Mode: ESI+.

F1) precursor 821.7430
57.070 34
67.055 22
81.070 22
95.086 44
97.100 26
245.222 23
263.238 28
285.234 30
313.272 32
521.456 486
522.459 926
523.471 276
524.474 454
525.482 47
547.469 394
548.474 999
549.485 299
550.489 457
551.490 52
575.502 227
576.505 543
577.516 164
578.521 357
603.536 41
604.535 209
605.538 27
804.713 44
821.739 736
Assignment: Ion formula C51H98NO6+; adduct and structure open. The selected precursor is its M+1 isotope peak. Elutes at 5514 s.

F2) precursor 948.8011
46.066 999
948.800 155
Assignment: Ion formula probably C61H106NO6+. Elutes at 5517 s.

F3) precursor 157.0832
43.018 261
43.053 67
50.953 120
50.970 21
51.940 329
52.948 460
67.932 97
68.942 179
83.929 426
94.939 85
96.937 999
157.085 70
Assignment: Likely inorganic or metal-containing ion. Elutes at 5521 s.

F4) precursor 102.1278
41.038 33
44.050 96 C2H6N+ loss of C4H10
46.066 466 C2H8N+ loss of C4H8
56.942 26
57.070 102 C4H9+ loss of C2H7N
58.066 999 C3H8N+ loss of C3H8
72.043 32
72.081 139 C4H10N+ loss of C2H6
73.089 35
73.937 28
74.097 459 C4H12N+ loss of C2H4
102.128 603 C6H16N+ precursor
Assignment: Tentatively Triethylamine, CCN(CC)CC or a related isomer (C6H15N, [M+H]+). Class: Organonitrogen compounds. Elutes at 5529 s.
Candidates for C6H15N [M+H]+, with the chance of each: Triethylamine, CCN(CC)CC: 0.48 | something else: 0.52

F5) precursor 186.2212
41.039 123 C3H5+
57.070 467 C4H9+
72.080 38 C4H10N+
74.097 215 C4H12N+
85.935 11
86.096 27 C5H12N+
100.966 40
110.969 15
122.955 13
128.141 70
130.158 561 C8H20N+ loss of C4H8
140.141 22
145.084 32
186.221 999 C12H28N+ precursor
Assignment: Ion formula probably C12H28N+. The call may need more than this one scan. Elutes at 5535 s.

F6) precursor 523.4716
43.055 62
55.056 49
57.070 295 C4H9+
67.055 60
69.069 50 C5H9+
71.086 224 C5H11+
81.069 85 C6H9+
83.086 79 C6H11+
85.102 83 C6H13+
95.085 128 C7H11+
104.106 30
111.115 44
123.116 70 C9H15+
124.118 51
137.097 35 C9H13O+
137.131 157
139.147 35 C10H19+
151.146 24
181.118 40
184.072 68
193.193 37
211.199 57
239.236 122 C16H31O+
295.975 23
319.892 22
427.820 38
455.196 24
523.470 999 C33H63O4+ precursor
Assignment: Ion C33H63O4+, likely [M+H-H2O]+ of C33H64O5; structure open. Class: Glycerolipids. Elutes at 5538 s.

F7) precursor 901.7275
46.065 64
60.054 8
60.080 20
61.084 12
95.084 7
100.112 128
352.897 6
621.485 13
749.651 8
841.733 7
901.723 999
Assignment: Ion formula C57H98NaO6+; adduct and structure open. Another ion of the same compound would help confirm this. Elutes at 5552 s.

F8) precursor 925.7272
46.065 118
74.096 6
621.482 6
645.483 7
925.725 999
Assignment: Ion formula C59H98NaO6+; adduct and structure open. Another ion of the same compound would help confirm this. Elutes at 5561 s.

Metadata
Sample origin: Homo sapiens
MS platform: 6545 Q-TOF LC/MS
Dataset: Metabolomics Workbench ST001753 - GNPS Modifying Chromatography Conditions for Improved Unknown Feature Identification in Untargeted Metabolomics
Tags: GNPS
MassIVE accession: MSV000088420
